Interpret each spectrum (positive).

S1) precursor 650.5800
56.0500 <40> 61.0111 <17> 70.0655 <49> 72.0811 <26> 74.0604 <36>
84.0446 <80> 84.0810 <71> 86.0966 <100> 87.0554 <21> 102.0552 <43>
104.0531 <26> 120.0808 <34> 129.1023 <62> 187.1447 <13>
Fragments with one fitting formula: 129.1023 C6H13N2O+, 120.0808 C8H10N+, 102.0552 C4H8NO2+, 87.0554 C3H7N2O+, 86.0966 C5H12N+, 84.0810 C5H10N+, 84.0446 C4H6NO+, 74.0604 C3H8NO+, 72.0811 C4H10N+, 70.0655 C4H8N+, 56.0500 C3H6N+. Possible markers: 120.0808 (phenylalanine immonium), 86.0966 (leucine or isoleucine immonium), 84.0810 (lysine or pipecolate immonium). Retention time: 4.1 min.

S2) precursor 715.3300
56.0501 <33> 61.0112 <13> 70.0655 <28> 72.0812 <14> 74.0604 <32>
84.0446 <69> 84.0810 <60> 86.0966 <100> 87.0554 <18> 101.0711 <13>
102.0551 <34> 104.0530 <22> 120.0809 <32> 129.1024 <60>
Fragments with one fitting formula: 129.1024 C6H13N2O+, 120.0809 C8H10N+, 102.0551 C4H8NO2+, 101.0711 C4H9N2O+, 87.0554 C3H7N2O+, 86.0966 C5H12N+, 84.0810 C5H10N+, 84.0446 C4H6NO+, 74.0604 C3H8NO+, 72.0812 C4H10N+, 70.0655 C4H8N+, 56.0501 C3H6N+. Possible markers: 120.0809 (phenylalanine immonium), 86.0966 (leucine or isoleucine immonium), 84.0810 (lysine or pipecolate immonium). Retention time: 4.1 min.

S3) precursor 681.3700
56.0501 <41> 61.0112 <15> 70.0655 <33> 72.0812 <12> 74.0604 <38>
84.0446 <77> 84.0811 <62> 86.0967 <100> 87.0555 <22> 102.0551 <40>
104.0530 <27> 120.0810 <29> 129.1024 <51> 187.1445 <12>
Fragments with one fitting formula: 129.1024 C6H13N2O+, 120.0810 C8H10N+, 102.0551 C4H8NO2+, 87.0555 C3H7N2O+, 86.0967 C5H12N+, 84.0811 C5H10N+, 84.0446 C4H6NO+, 74.0604 C3H8NO+, 72.0812 C4H10N+, 70.0655 C4H8N+, 56.0501 C3H6N+. Possible markers: 120.0810 (phenylalanine immonium), 86.0967 (leucine or isoleucine immonium), 84.0811 (lysine or pipecolate immonium). Retention time: 4.1 min.

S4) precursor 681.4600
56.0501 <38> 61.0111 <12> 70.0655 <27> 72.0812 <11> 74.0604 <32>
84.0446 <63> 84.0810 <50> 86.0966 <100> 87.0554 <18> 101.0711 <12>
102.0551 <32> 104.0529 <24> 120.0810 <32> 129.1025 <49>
Fragments with one fitting formula: 129.1025 C6H13N2O+, 120.0810 C8H10N+, 102.0551 C4H8NO2+, 101.0711 C4H9N2O+, 87.0554 C3H7N2O+, 86.0966 C5H12N+, 84.0810 C5H10N+, 84.0446 C4H6NO+, 74.0604 C3H8NO+, 72.0812 C4H10N+, 70.0655 C4H8N+, 56.0501 C3H6N+. Possible markers: 120.0810 (phenylalanine immonium), 86.0966 (leucine or isoleucine immonium), 84.0810 (lysine or pipecolate immonium). Retention time: 4.1 min.

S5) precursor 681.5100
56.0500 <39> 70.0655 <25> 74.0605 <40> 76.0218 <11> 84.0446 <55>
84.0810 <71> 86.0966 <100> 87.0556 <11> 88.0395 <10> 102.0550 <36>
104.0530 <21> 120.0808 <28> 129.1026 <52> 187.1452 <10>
Fragments with one fitting formula: 129.1026 C6H13N2O+, 120.0808 C8H10N+, 102.0550 C4H8NO2+, 88.0395 C3H6NO2+, 87.0556 C3H7N2O+, 86.0966 C5H12N+, 84.0810 C5H10N+, 84.0446 C4H6NO+, 74.0605 C3H8NO+, 70.0655 C4H8N+, 56.0500 C3H6N+. Possible markers: 120.0808 (phenylalanine immonium), 86.0966 (leucine or isoleucine immonium), 84.0810 (lysine or pipecolate immonium). Retention time: 4.1 min.

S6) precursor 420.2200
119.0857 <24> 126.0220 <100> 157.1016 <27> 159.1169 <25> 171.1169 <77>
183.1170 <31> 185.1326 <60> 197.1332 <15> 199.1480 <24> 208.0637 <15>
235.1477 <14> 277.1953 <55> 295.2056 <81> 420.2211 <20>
Ranked ion formulas (unconfirmed): C23H34NO4S+, score 0.82; C26H31ClN3+, score 0.17. If right, neutral C23H33NO4S, [M+H]+. Assuming C23H34NO4S+: fragment formulas: 295.2056 C21H27O+, 277.1953 C21H25+, 235.1477 C18H19+, 208.0637 C7H14NO4S+, 199.1480 C15H19+, 197.1332 C15H17+, 185.1326 C14H17+, 183.1170 C14H15+, 171.1169 C13H15+, 159.1169 C12H15+, 157.1016 C12H13+, 126.0220 C2H8NO3S+, 119.0857 C9H11+. Retention time: 4.2 min.

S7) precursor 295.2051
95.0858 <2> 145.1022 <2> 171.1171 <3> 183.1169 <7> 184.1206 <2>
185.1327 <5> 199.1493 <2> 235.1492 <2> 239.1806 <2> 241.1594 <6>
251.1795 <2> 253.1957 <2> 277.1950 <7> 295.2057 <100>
Best ion formula, uncertain: C21H27O+. This scan alone may not settle the call. Retention time: 4.2 min.
Peak formulas, by exact mass: 295.2057 C21H27O+ precursor; 277.1950 C21H25+ (H2O lost); 253.1957 C19H25+ (C2H2O lost); 251.1795 C19H23+ (C2H4O lost); 241.1594 C17H21O+ (C4H6 lost); 239.1806 C18H23+ (C3H4O lost); 235.1492 C18H19+ (C3H8O lost); 199.1493 C15H19+ (C6H8O lost); 185.1327 C14H17+; 183.1169 C14H15+; 171.1171 C13H15+; 145.1022 C11H13+; 95.0858 C7H11+

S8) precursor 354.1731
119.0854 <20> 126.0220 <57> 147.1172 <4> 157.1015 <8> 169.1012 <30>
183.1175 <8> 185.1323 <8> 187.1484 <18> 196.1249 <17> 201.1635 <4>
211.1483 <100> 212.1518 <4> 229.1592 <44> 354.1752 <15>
Ranked ion formulas (unconfirmed): C18H28NO4S+, score 0.62. If right, neutral C18H27NO4S, [M+H]+. Assuming C18H28NO4S+: peaks explained: 229.1592 C16H21O+, 211.1483 C16H19+, 187.1484 C14H19+, 185.1323 C14H17+, 183.1175 C14H15+, 169.1012 C13H13+, 157.1015 C12H13+, 126.0220 C2H8NO3S+, 119.0854 C9H11+. Retention time: 4.2 min.

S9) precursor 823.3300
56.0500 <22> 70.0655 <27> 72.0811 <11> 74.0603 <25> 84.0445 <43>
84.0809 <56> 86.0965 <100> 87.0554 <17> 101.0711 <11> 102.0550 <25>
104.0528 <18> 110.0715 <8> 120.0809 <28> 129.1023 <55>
Fragments with one fitting formula: 129.1023 C6H13N2O+, 120.0809 C8H10N+, 110.0715 C5H8N3+, 102.0550 C4H8NO2+, 101.0711 C4H9N2O+, 87.0554 C3H7N2O+, 86.0965 C5H12N+, 84.0809 C5H10N+, 84.0445 C4H6NO+, 74.0603 C3H8NO+, 72.0811 C4H10N+, 70.0655 C4H8N+, 56.0500 C3H6N+. Possible markers: 120.0809 (phenylalanine immonium), 86.0965 (leucine or isoleucine immonium), 84.0809 (lysine or pipecolate immonium). Retention time: 4.2 min.

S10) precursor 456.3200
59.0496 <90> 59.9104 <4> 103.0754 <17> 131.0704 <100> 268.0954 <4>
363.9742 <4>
Fragments with one fitting formula: 131.0704 C6H11O3+, 103.0754 C5H11O2+, 59.0496 C3H7O+. Retention time: 4.2 min.

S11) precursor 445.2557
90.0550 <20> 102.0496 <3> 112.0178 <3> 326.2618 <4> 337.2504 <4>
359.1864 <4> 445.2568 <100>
Best ion formula, uncertain: C24H38NaO6+. Another ion of the same compound would help confirm this. Retention time: 4.2 min.

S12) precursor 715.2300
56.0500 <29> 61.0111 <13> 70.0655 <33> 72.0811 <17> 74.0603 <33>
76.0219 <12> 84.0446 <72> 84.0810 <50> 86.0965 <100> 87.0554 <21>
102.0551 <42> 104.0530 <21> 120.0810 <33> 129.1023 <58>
Fragments with one fitting formula: 129.1023 C6H13N2O+, 120.0810 C8H10N+, 102.0551 C4H8NO2+, 87.0554 C3H7N2O+, 86.0965 C5H12N+, 84.0810 C5H10N+, 84.0446 C4H6NO+, 74.0603 C3H8NO+, 72.0811 C4H10N+, 70.0655 C4H8N+, 56.0500 C3H6N+. Possible markers: 120.0810 (phenylalanine immonium), 86.0965 (leucine or isoleucine immonium), 84.0810 (lysine or pipecolate immonium). Ranked ion formulas (unconfirmed): C36H40N2NaO10S+, score 0.11. Retention time: 4.3 min.

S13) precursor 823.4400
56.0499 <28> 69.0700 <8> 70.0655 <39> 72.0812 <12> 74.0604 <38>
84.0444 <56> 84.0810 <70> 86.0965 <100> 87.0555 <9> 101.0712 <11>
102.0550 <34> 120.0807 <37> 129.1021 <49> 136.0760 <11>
Fragments with one fitting formula: 136.0760 C8H10NO+, 120.0807 C8H10N+, 102.0550 C4H8NO2+, 101.0712 C4H9N2O+, 87.0555 C3H7N2O+, 86.0965 C5H12N+, 84.0810 C5H10N+, 84.0444 C4H6NO+, 74.0604 C3H8NO+, 72.0812 C4H10N+, 70.0655 C4H8N+, 69.0700 C5H9+, 56.0499 C3H6N+. Possible markers: 120.0807 (phenylalanine immonium), 86.0965 (leucine or isoleucine immonium), 84.0810 (lysine or pipecolate immonium). Retention time: 4.3 min.

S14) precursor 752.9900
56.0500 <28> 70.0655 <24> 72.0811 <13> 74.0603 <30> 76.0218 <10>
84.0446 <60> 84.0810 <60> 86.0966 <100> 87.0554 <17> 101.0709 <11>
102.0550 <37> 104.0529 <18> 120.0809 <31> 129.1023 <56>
Fragments with one fitting formula: 129.1023 C6H13N2O+, 120.0809 C8H10N+, 102.0550 C4H8NO2+, 101.0709 C4H9N2O+, 87.0554 C3H7N2O+, 86.0966 C5H12N+, 84.0810 C5H10N+, 84.0446 C4H6NO+, 74.0603 C3H8NO+, 72.0811 C4H10N+, 70.0655 C4H8N+, 56.0500 C3H6N+. Possible markers: 120.0809 (phenylalanine immonium), 86.0966 (leucine or isoleucine immonium), 84.0810 (lysine or pipecolate immonium). Retention time: 4.3 min.

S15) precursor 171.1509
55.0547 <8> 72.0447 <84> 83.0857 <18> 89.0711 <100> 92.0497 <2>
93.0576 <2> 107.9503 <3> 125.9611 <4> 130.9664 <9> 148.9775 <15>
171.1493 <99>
Fragments with one fitting formula: 89.0711 C3H9N2O+, 83.0857 C6H11+, 72.0447 C3H6NO+, 55.0547 C4H7+. Retention time: 4.3 min.

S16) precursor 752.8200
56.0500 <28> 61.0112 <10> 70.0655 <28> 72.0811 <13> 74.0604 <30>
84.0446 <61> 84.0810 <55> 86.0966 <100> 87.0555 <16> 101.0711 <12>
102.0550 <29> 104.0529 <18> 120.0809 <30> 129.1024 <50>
Fragments with one fitting formula: 129.1024 C6H13N2O+, 120.0809 C8H10N+, 102.0550 C4H8NO2+, 101.0711 C4H9N2O+, 87.0555 C3H7N2O+, 86.0966 C5H12N+, 84.0810 C5H10N+, 84.0446 C4H6NO+, 74.0604 C3H8NO+, 72.0811 C4H10N+, 70.0655 C4H8N+, 56.0500 C3H6N+. Possible markers: 120.0809 (phenylalanine immonium), 86.0966 (leucine or isoleucine immonium), 84.0810 (lysine or pipecolate immonium). Retention time: 4.3 min.

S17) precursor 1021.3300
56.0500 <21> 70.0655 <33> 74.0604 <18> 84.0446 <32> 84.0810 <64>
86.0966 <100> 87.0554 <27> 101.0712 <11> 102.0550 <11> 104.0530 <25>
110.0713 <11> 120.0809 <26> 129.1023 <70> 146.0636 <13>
Fragments with one fitting formula: 129.1023 C6H13N2O+, 120.0809 C8H10N+, 110.0713 C5H8N3+, 102.0550 C4H8NO2+, 101.0712 C4H9N2O+, 87.0554 C3H7N2O+, 86.0966 C5H12N+, 84.0810 C5H10N+, 84.0446 C4H6NO+, 74.0604 C3H8NO+, 70.0655 C4H8N+, 56.0500 C3H6N+. Possible markers: 120.0809 (phenylalanine immonium), 86.0966 (leucine or isoleucine immonium), 84.0810 (lysine or pipecolate immonium). Retention time: 4.3 min.

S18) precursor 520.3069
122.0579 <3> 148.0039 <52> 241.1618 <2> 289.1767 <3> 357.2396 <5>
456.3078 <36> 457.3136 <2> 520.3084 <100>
Ion C27H47NNaO5S+, likely [M+Na]+ of C27H47NO5S; structure open. Likely class: Steroids and steroid derivatives. Retention time: 4.4 min.
Peak formulas, by exact mass: 520.3084 C27H47NNaO5S+ precursor; 456.3078 C26H43NNaO4+ (CH4OS lost); 357.2396 C21H34NaO3+; 289.1767 C16H26NaO3+; 122.0579 C5H9NNaO+

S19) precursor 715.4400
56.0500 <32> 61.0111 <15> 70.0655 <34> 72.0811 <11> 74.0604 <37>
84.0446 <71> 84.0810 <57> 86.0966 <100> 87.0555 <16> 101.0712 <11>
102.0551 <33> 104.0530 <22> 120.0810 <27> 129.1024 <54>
Fragments with one fitting formula: 129.1024 C6H13N2O+, 120.0810 C8H10N+, 102.0551 C4H8NO2+, 101.0712 C4H9N2O+, 87.0555 C3H7N2O+, 86.0966 C5H12N+, 84.0810 C5H10N+, 84.0446 C4H6NO+, 74.0604 C3H8NO+, 72.0811 C4H10N+, 70.0655 C4H8N+, 56.0500 C3H6N+. Possible markers: 120.0810 (phenylalanine immonium), 86.0966 (leucine or isoleucine immonium), 84.0810 (lysine or pipecolate immonium). Retention time: 4.4 min.

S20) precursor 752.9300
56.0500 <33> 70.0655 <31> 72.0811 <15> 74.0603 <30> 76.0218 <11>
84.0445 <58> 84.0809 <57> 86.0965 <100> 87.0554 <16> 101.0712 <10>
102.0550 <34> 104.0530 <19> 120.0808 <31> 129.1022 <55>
Fragments with one fitting formula: 129.1022 C6H13N2O+, 120.0808 C8H10N+, 102.0550 C4H8NO2+, 101.0712 C4H9N2O+, 87.0554 C3H7N2O+, 86.0965 C5H12N+, 84.0809 C5H10N+, 84.0445 C4H6NO+, 74.0603 C3H8NO+, 72.0811 C4H10N+, 70.0655 C4H8N+, 56.0500 C3H6N+. Possible markers: 120.0808 (phenylalanine immonium), 86.0965 (leucine or isoleucine immonium), 84.0809 (lysine or pipecolate immonium). Retention time: 4.4 min.

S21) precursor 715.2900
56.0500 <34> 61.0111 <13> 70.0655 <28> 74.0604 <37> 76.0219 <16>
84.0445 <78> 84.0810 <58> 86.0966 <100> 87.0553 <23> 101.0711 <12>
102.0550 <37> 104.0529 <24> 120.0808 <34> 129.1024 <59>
Fragments with one fitting formula: 129.1024 C6H13N2O+, 120.0808 C8H10N+, 102.0550 C4H8NO2+, 101.0711 C4H9N2O+, 87.0553 C3H7N2O+, 86.0966 C5H12N+, 84.0810 C5H10N+, 84.0445 C4H6NO+, 74.0604 C3H8NO+, 70.0655 C4H8N+, 56.0500 C3H6N+. Possible markers: 120.0808 (phenylalanine immonium), 86.0966 (leucine or isoleucine immonium), 84.0810 (lysine or pipecolate immonium). Retention time: 4.4 min.

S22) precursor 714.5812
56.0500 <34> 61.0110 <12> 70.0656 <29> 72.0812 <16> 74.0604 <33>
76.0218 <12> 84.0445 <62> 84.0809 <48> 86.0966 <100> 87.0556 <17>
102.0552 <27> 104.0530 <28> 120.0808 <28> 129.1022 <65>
Fragments with one fitting formula: 129.1022 C6H13N2O+, 120.0808 C8H10N+, 102.0552 C4H8NO2+, 87.0556 C3H7N2O+, 86.0966 C5H12N+, 84.0809 C5H10N+, 84.0445 C4H6NO+, 74.0604 C3H8NO+, 72.0812 C4H10N+, 70.0656 C4H8N+, 56.0500 C3H6N+. Possible markers: 120.0808 (phenylalanine immonium), 86.0966 (leucine or isoleucine immonium), 84.0809 (lysine or pipecolate immonium). Retention time: 4.4 min.

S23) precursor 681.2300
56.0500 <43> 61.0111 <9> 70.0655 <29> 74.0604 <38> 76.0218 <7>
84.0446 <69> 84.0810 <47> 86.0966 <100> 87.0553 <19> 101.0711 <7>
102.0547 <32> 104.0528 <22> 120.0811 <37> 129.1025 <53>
Fragments with one fitting formula: 129.1025 C6H13N2O+, 120.0811 C8H10N+, 102.0547 C4H8NO2+, 101.0711 C4H9N2O+, 87.0553 C3H7N2O+, 86.0966 C5H12N+, 84.0810 C5H10N+, 84.0446 C4H6NO+, 74.0604 C3H8NO+, 70.0655 C4H8N+, 56.0500 C3H6N+. Possible markers: 120.0811 (phenylalanine immonium), 86.0966 (leucine or isoleucine immonium), 84.0810 (lysine or pipecolate immonium). Ranked ion formulas (unconfirmed): C26H41N4O15S+, score 0.30. Retention time: 4.4 min.

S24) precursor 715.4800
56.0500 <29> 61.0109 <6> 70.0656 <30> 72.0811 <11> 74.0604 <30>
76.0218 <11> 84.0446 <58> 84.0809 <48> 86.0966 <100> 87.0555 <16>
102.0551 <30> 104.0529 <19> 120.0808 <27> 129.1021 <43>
Fragments with one fitting formula: 120.0808 C8H10N+, 102.0551 C4H8NO2+, 87.0555 C3H7N2O+, 86.0966 C5H12N+, 84.0809 C5H10N+, 84.0446 C4H6NO+, 74.0604 C3H8NO+, 72.0811 C4H10N+, 70.0656 C4H8N+, 56.0500 C3H6N+. Possible markers: 120.0808 (phenylalanine immonium), 86.0966 (leucine or isoleucine immonium), 84.0809 (lysine or pipecolate immonium). Retention time: 4.5 min.

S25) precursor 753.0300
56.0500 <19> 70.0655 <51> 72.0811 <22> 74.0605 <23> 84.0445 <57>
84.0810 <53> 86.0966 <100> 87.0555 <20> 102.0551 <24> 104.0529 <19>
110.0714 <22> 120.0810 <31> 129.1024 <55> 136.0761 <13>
Fragments with one fitting formula: 136.0761 C8H10NO+, 129.1024 C6H13N2O+, 120.0810 C8H10N+, 110.0714 C5H8N3+, 102.0551 C4H8NO2+, 87.0555 C3H7N2O+, 86.0966 C5H12N+, 84.0810 C5H10N+, 84.0445 C4H6NO+, 74.0605 C3H8NO+, 72.0811 C4H10N+, 70.0655 C4H8N+, 56.0500 C3H6N+. Possible markers: 120.0810 (phenylalanine immonium), 110.0714 (histidine immonium), 86.0966 (leucine or isoleucine immonium). Retention time: 4.5 min.

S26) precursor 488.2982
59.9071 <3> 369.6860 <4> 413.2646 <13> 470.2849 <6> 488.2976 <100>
Composition C26H43NNaO6+; not identified further. This scan alone may not settle the call. Retention time: 4.5 min.

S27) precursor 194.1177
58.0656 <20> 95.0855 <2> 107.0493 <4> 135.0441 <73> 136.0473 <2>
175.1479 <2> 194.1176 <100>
Tentatively (4-carboxyphenyl)methyl-trimethylazanium, C[N+](C)(C)Cc1ccc(C(=O)O)cc1 (C11H16NO2, [M]+). Retention time: 4.6 min.
Peak formulas, by exact mass: 194.1176 C11H16NO2+ precursor; 135.0441 C8H7O2+ (C3H9N lost); 107.0493 C7H7O+ (C4H9NO lost); 58.0656 C3H8N+
Chance of each structure for C11H16NO2 [M]+: (4-carboxyphenyl)methyl-trimethylazanium, C[N+](C)(C)Cc1ccc(C(=O)O)cc1 (58%); (3-carboxyphenyl)methyl-trimethylazanium, C[N+](C)(C)Cc1cccc(C(=O)O)c1 (6%); none of these (36%)

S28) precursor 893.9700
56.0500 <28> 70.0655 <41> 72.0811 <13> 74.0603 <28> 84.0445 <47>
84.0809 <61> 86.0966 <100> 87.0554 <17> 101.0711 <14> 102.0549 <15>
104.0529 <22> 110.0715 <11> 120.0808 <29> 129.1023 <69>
Fragments with one fitting formula: 129.1023 C6H13N2O+, 120.0808 C8H10N+, 110.0715 C5H8N3+, 102.0549 C4H8NO2+, 101.0711 C4H9N2O+, 87.0554 C3H7N2O+, 86.0966 C5H12N+, 84.0809 C5H10N+, 84.0445 C4H6NO+, 74.0603 C3H8NO+, 72.0811 C4H10N+, 70.0655 C4H8N+, 56.0500 C3H6N+. Possible markers: 120.0808 (phenylalanine immonium), 86.0966 (leucine or isoleucine immonium), 84.0809 (lysine or pipecolate immonium). Retention time: 4.6 min.

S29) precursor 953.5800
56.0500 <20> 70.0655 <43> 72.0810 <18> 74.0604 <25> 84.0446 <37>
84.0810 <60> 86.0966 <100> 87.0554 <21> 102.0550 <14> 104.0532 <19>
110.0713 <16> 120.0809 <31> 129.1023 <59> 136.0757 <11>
Fragments with one fitting formula: 136.0757 C8H10NO+, 129.1023 C6H13N2O+, 120.0809 C8H10N+, 110.0713 C5H8N3+, 102.0550 C4H8NO2+, 87.0554 C3H7N2O+, 86.0966 C5H12N+, 84.0810 C5H10N+, 84.0446 C4H6NO+, 74.0604 C3H8NO+, 72.0810 C4H10N+, 70.0655 C4H8N+, 56.0500 C3H6N+. Possible markers: 120.0809 (phenylalanine immonium), 110.0713 (histidine immonium), 86.0966 (leucine or isoleucine immonium). Retention time: 4.6 min.

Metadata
Organism or sample type: Mus musculus
Acquired on: Q Exactive
Study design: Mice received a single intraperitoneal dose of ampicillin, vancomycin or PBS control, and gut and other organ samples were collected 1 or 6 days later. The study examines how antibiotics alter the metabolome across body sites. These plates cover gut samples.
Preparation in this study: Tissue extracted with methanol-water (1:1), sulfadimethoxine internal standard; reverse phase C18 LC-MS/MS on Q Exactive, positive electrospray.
Sample metadata: extract: methanol-water (1:1); method: reverse phase C18, positive ESI, Q Exactive; material: gallbladder
Study: ABX 3D Mouse Plates 1-16
Repository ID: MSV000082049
